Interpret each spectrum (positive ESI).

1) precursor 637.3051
strong (>30%): 337.0240 [C11H15O8P2+] 525.1800 [C25H35O8P2+] 581.2432 [C29H43O8P2+ loss of C4H8]
medium (5-30%): 83.0492 [C5H7O+] 147.1171 [C11H15+] 239.0470 [C11H12O4P+] 393.0869 [C15H23O8P2+] 469.1180 [C21H27O8P2+] 637.3038 [C33H51O8P2+ (precursor)]
weak (<5%): 91.0543
What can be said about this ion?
Ion formula probably C33H51O8P2+. Class: Organic phosphoric acids and derivatives. It comes off at 338 s.

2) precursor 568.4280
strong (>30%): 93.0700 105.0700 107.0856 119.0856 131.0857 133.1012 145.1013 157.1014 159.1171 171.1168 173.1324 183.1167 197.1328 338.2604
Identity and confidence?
Candidate ion formulas, none certain: C36H59NO2P+, score 0.10. Low-mass fragments fit 173.1324 C13H17+, 171.1168 C13H15+, 159.1171 C12H15+, 157.1014 C12H13+, 145.1013 C11H13+, 133.1012 C10H13+, 131.0857 C10H11+, 119.0856 C9H11+, 107.0856 C8H11+, 105.0700 C8H9+, 93.0700 C7H9+. It comes off at 359 s.

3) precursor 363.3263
strong (>30%): 81.0701 [C6H9+] 83.0858 [C6H11+] 93.0699 [C7H9+] 95.0856 [C7H11+] 97.1014 [C7H13+] 109.1013 [C8H13+] 111.1169 [C8H15+] 121.1014 [C9H13+] 123.1168 [C9H15+] 135.1167 [C10H15+]
medium (5-30%): 107.0854 [C8H11+] 133.1012 [C10H13+] 147.1172 [C11H15+] 327.3058 [C24H39+ loss of 2 H2O]
Which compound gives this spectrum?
C24H43O2+; most likely C24H42O2 as [M+H]+. No structure assigned. It comes off at 344 s.

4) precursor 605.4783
strong (>30%): 219.1746 [C15H23O+] 313.2736 [C19H37O3+] 587.4642
medium (5-30%): 81.0700 [C6H9+] 93.0701 [C7H9+] 95.0856 [C7H11+] 105.0700 [C8H9+] 107.0855 [C8H11+] 109.1011 [C8H13+] 119.0856 [C9H11+] 131.0852 [C10H11+] 133.1008 [C10H13+] 147.1165 [C11H15+] 275.2006 [C18H27O2+]
What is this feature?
Ion formula probably C37H65O6+. It comes off at 387 s.

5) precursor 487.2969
strong (>30%): 263.0468 [C13H12O4P+] 319.1094 [C17H20O4P+] 375.1723 [C21H28O4P+]
medium (5-30%): 431.2345 [C25H36O4P+ loss of C4H8]
weak (<5%): 487.2957 [C29H44O4P+ (precursor)]
What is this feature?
[M+H]+ of C29H43O4P; best candidate, uncertain: CC(C)(C)c1cc2c(c(C(C)(C)C)c1)OP(=O)(O)Oc1c(cc(C(C)(C)C)cc1C(C)(C)C)C2. It comes off at 339 s.
Chance of each structure for C29H43O4P [M+H]+: CC(C)(C)c1cc2c(c(C(C)(C)C)c1)OP(=O)(O)Oc1c(cc(C(C)(C)C)cc1C(C)(C)C)C2: 0.54; CC(C)(C)c1ccc2c(C(C)(C)C)c1Cc1c(C(C)(C)C)ccc(c1C(C)(C)C)OP(=O)(O)O2: 0.04; COP1(=O)Oc2c(cc(C(C)(C)C)cc2C(C)(C)C)-c2cc(C(C)(C)C)cc(C(C)(C)C)c2O1: 0.04; CC(C)(C)c1cc2c(c(C(C)(C)C)c1)Cc1c(cc(C(C)(C)C)cc1C(C)(C)C)OP(=O)(O)O2: 0.04; something else: 0.34

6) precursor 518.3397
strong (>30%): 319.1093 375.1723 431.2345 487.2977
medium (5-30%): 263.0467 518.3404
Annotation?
Candidate ion formulas, none certain: C30H49NO4P+, score 0.35. Losses from the precursor: CH5N to 487.2977. It comes off at 338 s.

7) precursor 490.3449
strong (>30%): 305.1305 [C17H22O3P+] 361.1932 [C21H30O3P+] 417.2563 [C25H38O3P+ loss of C4H11N] 473.3157
medium (5-30%): 249.0684 [C13H14O3P+] 378.1905 429.2486
weak (<5%): 116.9909 146.0664 181.9549
Best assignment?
Ion formula probably C29H49NO3P+. Class: Benzene and substituted derivatives. It comes off at 357 s.
Chance of each structure for C29H45O3P [M+NH4]+: bis(2,4-ditert-butylphenyl) methyl phosphite, COP(Oc1ccc(C(C)(C)C)cc1C(C)(C)C)Oc1ccc(C(C)(C)C)cc1C(C)(C)C: 0.30; CC(C)(C)c1ccc(OP(C)(=O)Oc2ccc(C(C)(C)C)cc2C(C)(C)C)c(C(C)(C)C)c1: 0.11; something else: 0.59

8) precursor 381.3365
strong (>30%): 363.3260 [C24H43O2+ loss of H2O]
medium (5-30%): 81.0701 [C6H9+] 93.0700 [C7H9+] 95.0856 [C7H11+] 97.0649 [C6H9O+] 99.0805 [C6H11O+] 107.0856 [C8H11+] 109.1012 [C8H13+] 121.1012 [C9H13+] 123.1169 [C9H15+] 135.1168 [C10H15+] 149.1326 [C11H17+] 345.3156 [C24H41O+ loss of 2 H2O] 381.3360 [C24H45O3+ (precursor)]
Best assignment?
Tentatively the lipid FA 24:1;O2 (C24H46O4, [M+H-H2O]+). It comes off at 349 s.

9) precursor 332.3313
strong (>30%): 91.0543 [C7H7+] 332.3312 [C23H42N+ (precursor)]
medium (5-30%): 240.2687 [C16H34N+ loss of C7H8]
Identity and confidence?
Benzyl-dimethyl-tetradecylammonium, CCCCCCCCCCCCCC[N+](C)(C)Cc1ccccc1 or a close isomer (C23H42N, [M]+). It comes off at 351 s.
Chance of each structure for C23H42N [M]+: Benzyl-dimethyl-tetradecylammonium, CCCCCCCCCCCCCC[N+](C)(C)Cc1ccccc1: 0.97; something else: 0.03

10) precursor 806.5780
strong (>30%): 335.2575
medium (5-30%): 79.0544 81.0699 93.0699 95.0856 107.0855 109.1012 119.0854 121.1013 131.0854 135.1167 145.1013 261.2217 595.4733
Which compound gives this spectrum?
Low-mass fragments fit 145.1013 C11H13+, 135.1167 C10H15+, 131.0854 C10H11+, 121.1013 C9H13+, 119.0854 C9H11+, 109.1012 C8H13+, 107.0855 C8H11+, 95.0856 C7H11+, 93.0699 C7H9+, 81.0699 C6H9+, 79.0544 C6H7+. It comes off at 367 s.

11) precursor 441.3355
strong (>30%): 301.1790 441.3363 [C29H45O3+ (precursor)]
medium (5-30%): 81.0701 [C6H9+] 83.0857 [C6H11+] 95.0856 [C7H11+] 107.0856 [C8H11+] 109.1014 [C8H13+] 123.1172 [C9H15+] 131.0855 [C10H11+] 147.1170 [C11H15+] 175.0746 [C11H11O2+] 315.2328 [C21H31O2+] 341.3248 423.3258 [C29H43O2+ loss of H2O]
Annotation?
Ion formula probably C29H45O3+. The call may need more than this one scan. It comes off at 337 s.

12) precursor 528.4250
strong (>30%): 135.1167 [C10H15+] 255.1587 [C14H23O4+] 313.2729 [C19H37O3+] 493.3895 [C30H53O5+ loss of H2O + NH3]
medium (5-30%): 81.0702 [C6H9+] 83.0859 [C6H11+] 93.0697 [C7H9+] 95.0855 [C7H11+] 107.0859 [C8H11+] 109.1015 [C8H13+] 153.1275 [C10H17O+] 181.1229 [C11H17O2+] 272.9957 363.0107
Which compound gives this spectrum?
Ion formula probably C30H58NO6+. It comes off at 359 s.

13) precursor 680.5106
strong (>30%): 177.0547 [C10H9O3+] 491.3755
medium (5-30%): 81.0700 [C6H9+] 95.0855 [C7H11+] 109.1012 [C8H13+] 145.0285 [C9H5O2+] 207.8460 383.2426 [C21H35O6+] 513.9487 617.4374
weak (<5%): 137.0592 [C8H9O2+] 137.9027 185.1081 361.1436
Which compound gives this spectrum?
Tentatively COc1cc(C=CC(=O)OCCCCCCCCCCCCCCCCCCCCCCCCCC(=O)OCC(O)CO)ccc1O or a related isomer (C39H66O8, [M+NH4]+). Class: Cinnamic acids and derivatives. It comes off at 362 s.
Chance of each structure for C39H66O8 [M+NH4]+: COc1cc(C=CC(=O)OCCCCCCCCCCCCCCCCCCCCCCCCCC(=O)OCC(O)CO)ccc1O: 0.63; something else: 0.37

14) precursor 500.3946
strong (>30%): 81.0701 [C6H9+] 95.0855 [C7H11+] 319.2995 [C22H39O+]
medium (5-30%): 83.0857 [C6H11+] 97.1014 [C7H13+] 109.1012 [C8H13+] 111.1170 [C8H15+] 121.1012 [C9H13+] 123.1169 [C9H15+] 135.1168 [C10H15+] 137.1325 [C10H17+] 149.1324 [C11H17+] 301.2888 363.3259 [C24H43O2+]
Which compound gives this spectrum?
C28H54NO6+; most likely C28H50O6 as [M+NH4]+. No structure assigned. It comes off at 356 s.

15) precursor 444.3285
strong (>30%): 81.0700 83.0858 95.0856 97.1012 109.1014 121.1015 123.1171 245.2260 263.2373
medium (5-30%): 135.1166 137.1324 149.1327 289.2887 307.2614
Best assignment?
Low-mass fragments fit 149.1327 C11H17+, 137.1324 C10H17+, 135.1166 C10H15+, 123.1171 C9H15+, 121.1015 C9H13+, 109.1014 C8H13+, 97.1012 C7H13+, 95.0856 C7H11+, 83.0858 C6H11+, 81.0700 C6H9+. It comes off at 342 s.

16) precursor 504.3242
strong (>30%): 319.1095 [C17H20O4P+] 375.1725 [C21H28O4P+] 431.2349 [C25H36O4P+ loss of C4H11N]
medium (5-30%): 263.0468 [C13H12O4P+] 487.2977 [C29H44O4P+ loss of NH3]
Which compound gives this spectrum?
[M+NH4]+ of C29H43O4P; best candidate, uncertain: CC(C)(C)c1cc2c(c(C(C)(C)C)c1)OP(=O)(O)Oc1c(cc(C(C)(C)C)cc1C(C)(C)C)C2. It comes off at 337 s.
Chance of each structure for C29H43O4P [M+NH4]+: CC(C)(C)c1cc2c(c(C(C)(C)C)c1)OP(=O)(O)Oc1c(cc(C(C)(C)C)cc1C(C)(C)C)C2: 0.63; something else: 0.37

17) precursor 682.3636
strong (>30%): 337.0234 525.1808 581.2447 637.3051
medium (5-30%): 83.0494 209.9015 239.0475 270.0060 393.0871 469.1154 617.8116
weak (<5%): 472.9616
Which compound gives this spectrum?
Candidate ion formulas, none certain: C35H58NO8P2+, score 0.22. Losses from the precursor: C2H7N to 637.3051. Low-mass fragments fit 83.0494 C5H7O+. It comes off at 337 s.

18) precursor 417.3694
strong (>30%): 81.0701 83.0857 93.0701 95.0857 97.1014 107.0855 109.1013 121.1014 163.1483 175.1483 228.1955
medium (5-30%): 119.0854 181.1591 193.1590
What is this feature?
Candidate ion formulas, none certain: C23H49N2O4+, score 0.73. If C23H49N2O4+: main product ions: 228.1955 C13H26NO2+, 193.1590 C13H21O+, 181.1591 C12H21O+, 175.1483 C13H19+, 163.1483 C12H19+, 121.1014 C9H13+, 119.0854 C9H11+, 109.1013 C8H13+, 107.0855 C8H11+, 97.1014 C7H13+, 95.0857 C7H11+, 93.0701 C7H9+, 83.0857 C6H11+, 81.0701 C6H9+. It comes off at 346 s.

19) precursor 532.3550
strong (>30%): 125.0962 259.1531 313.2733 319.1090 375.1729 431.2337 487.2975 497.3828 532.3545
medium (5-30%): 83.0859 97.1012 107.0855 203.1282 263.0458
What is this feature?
Losses from the precursor: C2H7N to 487.2975. Low-mass fragments fit 125.0962 C8H13O+, 107.0855 C8H11+, 97.1012 C7H13+, 83.0859 C6H11+. It comes off at 358 s.

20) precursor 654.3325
strong (>30%): 337.0238 [C11H15O8P2+] 525.1803 [C25H35O8P2+] 581.2432 [C29H43O8P2+ loss of C4H11N] 637.3059 [C33H51O8P2+ loss of NH3]
medium (5-30%): 83.0493 [C5H7O+] 147.1170 [C11H15+] 239.0467 [C11H12O4P+] 393.0864 [C15H23O8P2+] 469.1184 [C21H27O8P2+]
What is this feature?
[M+NH4]+ of C33H50O8P2; best candidate, uncertain: CC(C)(C)c1ccc(OP2(=O)OCC3(CO2)COP(=O)(Oc2ccc(C(C)(C)C)cc2C(C)(C)C)OC3)c(C(C)(C)C)c1. Class: Organic phosphoric acids and derivatives. It comes off at 337 s.
Chance of each structure for C33H50O8P2 [M+NH4]+: CC(C)(C)c1ccc(OP2(=O)OCC3(CO2)COP(=O)(Oc2ccc(C(C)(C)C)cc2C(C)(C)C)OC3)c(C(C)(C)C)c1: 0.66; something else: 0.34

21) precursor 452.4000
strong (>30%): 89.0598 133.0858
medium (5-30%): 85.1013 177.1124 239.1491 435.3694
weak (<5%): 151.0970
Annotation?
Low-mass fragments fit 133.0858 C6H13O3+, 89.0598 C4H9O2+, 85.1013 C6H13+. It comes off at 341 s.

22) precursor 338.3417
strong (>30%): 83.0857 [C6H11+] 97.1012 [C7H13+] 321.3146 [C22H41O+ loss of NH3] 338.3416 [C22H44NO+ (precursor)]
medium (5-30%): 81.0703 [C6H9+] 93.0699 [C7H9+] 95.0856 [C7H11+] 109.1012 [C8H13+] 111.1170 [C8H15+] 114.0914 [C6H12NO+] 121.1012 [C9H13+] 135.1173 [C10H15+] 149.1326 [C11H17+] 303.3045 [C22H39+ loss of H2O + NH3]
Annotation?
Tentatively the lipid FA 22:1 amide (C22H43NO, [M+H]+). It comes off at 338 s.

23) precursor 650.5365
strong (>30%): 219.1745 [C15H23O+] 275.2009 [C18H27O2+] 313.2739 [C19H37O3+] 587.4673 [C37H63O5+ loss of C2H9NO]
medium (5-30%): 91.0544 [C7H7+] 105.0702 [C8H9+] 107.0859 [C8H11+] 119.0854 [C9H11+] 133.1016 [C10H13+] 159.1174 [C12H15+] 349.2377 [C21H33O4+]
weak (<5%): 147.1165 [C11H15+] 251.1935 618.6380
What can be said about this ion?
Ion formula probably C39H72NO6+. It comes off at 387 s.

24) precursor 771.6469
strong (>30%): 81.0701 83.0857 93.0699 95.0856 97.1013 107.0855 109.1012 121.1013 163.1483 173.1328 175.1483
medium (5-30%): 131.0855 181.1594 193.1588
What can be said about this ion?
Low-mass fragments fit 173.1328 C13H17+, 163.1483 C12H19+, 131.0855 C10H11+, 121.1013 C9H13+, 109.1012 C8H13+, 107.0855 C8H11+, 97.1013 C7H13+, 95.0856 C7H11+, 93.0699 C7H9+, 83.0857 C6H11+, 81.0701 C6H9+. It comes off at 346 s.

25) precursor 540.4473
strong (>30%): 89.0598 133.0860 327.2013 [C14H31O8+]
medium (5-30%): 102.0914 123.1169 [C9H15+] 177.1125 283.2625 [C18H35O2+] 340.3207
weak (<5%): 221.1387
Identity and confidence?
Tentatively CCCCCCCCCCCCCCOCCOCCOCCOCCOCCOCCOCCO or a related isomer (C28H58O8, [M+NH4]+). Class: Organooxygen compounds. It comes off at 339 s.
Chance of each structure for C28H58O8 [M+NH4]+: CCCCCCCCCCCCCCOCCOCCOCCOCCOCCOCCOCCO: 0.59; something else: 0.41

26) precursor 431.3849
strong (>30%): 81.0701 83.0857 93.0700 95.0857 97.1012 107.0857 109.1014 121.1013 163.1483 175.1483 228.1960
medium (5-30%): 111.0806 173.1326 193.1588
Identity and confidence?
Candidate ion formulas, none certain: C24H51N2O4+, score 0.73. If C24H51N2O4+: assigned ions: 228.1960 C13H26NO2+, 193.1588 C13H21O+, 175.1483 C13H19+, 173.1326 C13H17+, 163.1483 C12H19+, 121.1013 C9H13+, 111.0806 C7H11O+, 109.1014 C8H13+, 107.0857 C8H11+, 97.1012 C7H13+, 95.0857 C7H11+, 93.0700 C7H9+, 83.0857 C6H11+, 81.0701 C6H9+. It comes off at 345 s.

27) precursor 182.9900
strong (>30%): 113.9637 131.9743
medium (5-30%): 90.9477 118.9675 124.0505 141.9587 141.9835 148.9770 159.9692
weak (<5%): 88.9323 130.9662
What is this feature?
Reads as inorganic or metal-containing ion. It comes off at 339 s.

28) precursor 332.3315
strong (>30%): 91.0543 [C7H7+] 332.3313 [C23H42N+ (precursor)]
medium (5-30%): 240.2688 [C16H34N+ loss of C7H8]
What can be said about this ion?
Benzyl-dimethyl-tetradecylammonium, CCCCCCCCCCCCCC[N+](C)(C)Cc1ccccc1 or a close isomer (C23H42N, [M]+). It comes off at 335 s.
Chance of each structure for C23H42N [M]+: Benzyl-dimethyl-tetradecylammonium, CCCCCCCCCCCCCC[N+](C)(C)Cc1ccccc1: 0.97; something else: 0.03

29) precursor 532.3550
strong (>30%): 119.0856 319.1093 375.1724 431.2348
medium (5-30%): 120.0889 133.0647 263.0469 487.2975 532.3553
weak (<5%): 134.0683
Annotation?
Ion formula probably C31H48NO6+. The selected precursor is its M+2 isotope peak. It comes off at 336 s.

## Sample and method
Source: Cucumis melo
Mass spectrometer: Q Exactive
Preparation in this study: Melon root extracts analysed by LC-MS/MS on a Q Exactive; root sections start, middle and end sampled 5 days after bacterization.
Treatment: uninoculated control
Time: 5 days
Material: root, end section
Study: bacterized roots
MassIVE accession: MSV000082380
